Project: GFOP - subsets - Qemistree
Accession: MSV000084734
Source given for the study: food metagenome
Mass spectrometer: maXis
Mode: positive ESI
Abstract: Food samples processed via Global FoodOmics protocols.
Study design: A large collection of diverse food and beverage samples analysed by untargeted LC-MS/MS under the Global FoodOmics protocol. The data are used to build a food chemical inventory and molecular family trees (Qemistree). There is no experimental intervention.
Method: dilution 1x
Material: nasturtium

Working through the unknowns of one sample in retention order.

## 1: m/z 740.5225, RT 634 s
  148.9972 | 37%
  183.0417 | 5% C5H12O5P+
  261.2206 | 5% C18H29O+
  262.2533 | 16% C18H32N+
  263.2399 | 6%
  335.2589 | 4% C21H35O3+
  337.2777 | 4%
  544.5072 | 5%
  562.5165 | 4%
  595.4713 | 5%
  597.4879 | 100%
  598.4925 | 44%
  599.4950 | 10%
  619.4718 | 33% C34H68O7P+
ID: Best ion formula, uncertain: C41H75NO8P+. Class: Glycerophospholipids.

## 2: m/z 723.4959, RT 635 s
  95.0865 | 5% C7H11+
  121.1015 | 5% C9H13+
  135.1168 | 7% C10H15+
  148.9974 | 11% C2H7NaO4P+
  183.0419 | 8%
  261.2212 | 8% C18H29O+
  263.2364 | 6% C18H31O+
  335.2576 | 9% C21H35O3+
  337.2735 | 10% C21H37O3+
  595.4720 | 6%
  597.4885 | 100%
  598.4910 | 43%
  599.4978 | 11%
  723.4956 | 6% C39H73NaO8P+ precursor
ID: Ion C39H73NaO8P+, likely [M+Na]+ of C39H73O8P; structure open. Another ion of the same compound would help confirm this.

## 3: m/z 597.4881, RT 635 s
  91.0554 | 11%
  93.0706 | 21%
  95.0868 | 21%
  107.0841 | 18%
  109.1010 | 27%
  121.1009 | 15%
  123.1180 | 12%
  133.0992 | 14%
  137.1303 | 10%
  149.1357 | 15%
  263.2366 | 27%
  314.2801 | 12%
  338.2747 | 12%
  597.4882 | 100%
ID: Ion formula C39H65O4+; adduct and structure open. Another ion of the same compound would help confirm this.

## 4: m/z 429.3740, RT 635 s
  139.0752 | 6% C8H11O2+
  149.0971 | 22% C10H13O+
  163.1116 | 21% C11H15O+
  165.0909 | 100% C10H13O2+
  175.1126 | 6% C12H15O+
  177.0924 | 24%
  191.1087 | 26%
  205.1244 | 12%
  219.1337 | 13%
  233.1527 | 8%
  427.3013 | 6%
  429.3753 | 22% C29H49O2+ precursor
ID: Ion formula C29H49O2+; adduct and structure open. Class: Prenol lipids. A better scan would help confirm this.
Ranked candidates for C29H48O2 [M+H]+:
  C=C(C)CCCC(C)CCCC(C)CCCC1(C)CCc2c(C)c(O)c(C)c(C)c2O1 0.30
  C=C(C)C(CCC(C)CCCC(C)C)CCC1(C)CCc2c(C)c(O)c(C)c(C)c2O1 0.03
  none of these 0.67

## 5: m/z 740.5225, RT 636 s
  121.1020 | 5% C9H13+
  148.9977 | 33%
  183.0416 | 6% C5H12O5P+
  261.2229 | 3%
  262.2549 | 4%
  263.2383 | 4% C18H31O+
  335.2574 | 5% C21H35O3+
  337.2764 | 5%
  595.4682 | 4%
  597.4877 | 100%
  598.4909 | 35%
  599.4973 | 8%
  619.4702 | 35% C34H68O7P+
  620.4720 | 3%
ID: Best ion formula, uncertain: C41H75NO8P+. Class: Glycerophospholipids.

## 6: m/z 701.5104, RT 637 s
  95.0865 | 5% C7H11+
  109.1004 | 6% C8H13+
  135.1161 | 5% C10H15+
  183.0423 | 13% C5H12O5P+
  239.2372 | 10% C16H31O+
  263.2379 | 4%
  313.2727 | 13% C19H37O3+
  314.2804 | 4%
  337.2793 | 4%
  573.4894 | 43% C37H65O4+
  574.4910 | 19%
  575.5033 | 100% C37H67O4+
  576.5071 | 36%
  577.5143 | 16%
ID: Tentatively 1-palmitoyl-2-linoleoyl-glycero-3-phosphoethanol, CCCCCC=CCC=CCCCCCCCC(=O)OC(COC(=O)CCCCCCCCCCCCCCC)COP(=O)(O)OCC or a related isomer (C39H73O8P, [M+H]+). Class: Glycerophospholipids.
Ranked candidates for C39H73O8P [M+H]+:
  1-palmitoyl-2-linoleoyl-glycero-3-phosphoethanol, CCCCCC=CCC=CCCCCCCCC(=O)OC(COC(=O)CCCCCCCCCCCCCCC)COP(=O)(O)OCC 0.55
  CCCCCC=CCC=CCCCCCCCC(=O)OCC(COP(=O)(O)OCC)OC(=O)CCCCCCCCCCCCCCC 0.13
  CCCCCC=CCC=CCCCCCCCC(=O)OC(COC(=O)C(C)CCCCCCCCCCCCC)COP(=O)(O)OCC 0.03
  none of these 0.29

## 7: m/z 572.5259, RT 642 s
  252.2714 | 8%
  264.2673 | 45%
  265.2553 | 18%
  270.2773 | 6%
  272.2591 | 7% C16H34NO2+
  282.2798 | 100% C18H36NO+
  283.2828 | 18%
  300.2890 | 50% C18H38NO2+
  301.2944 | 7%
  518.4886 | 6%
  536.5007 | 22%
  537.5016 | 10%
  554.5162 | 62% C34H68NO4+ (H2O lost)
  555.5196 | 15%
ID: Ion C34H70NO5+, likely [M+H]+ of C34H69NO5; structure open. A better scan would help confirm this.

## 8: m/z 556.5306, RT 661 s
  252.2675 | 21%
  256.2642 | 25% C16H34NO+
  264.2687 | 100% C18H34N+
  265.2615 | 19%
  282.2801 | 70% C18H36NO+
  283.2827 | 17%
  300.2907 | 54% C18H38NO2+
  301.2951 | 18%
  318.3007 | 21% C18H40NO3+
  520.5041 | 14%
  538.5203 | 57% C34H68NO3+ (H2O lost)
  539.5230 | 22%
  540.5261 | 8%
  556.5317 | 9% C34H70NO4+ precursor
ID: Likely the lipid Cer 34:0;O3 (C34H69NO4, [M+H]+).
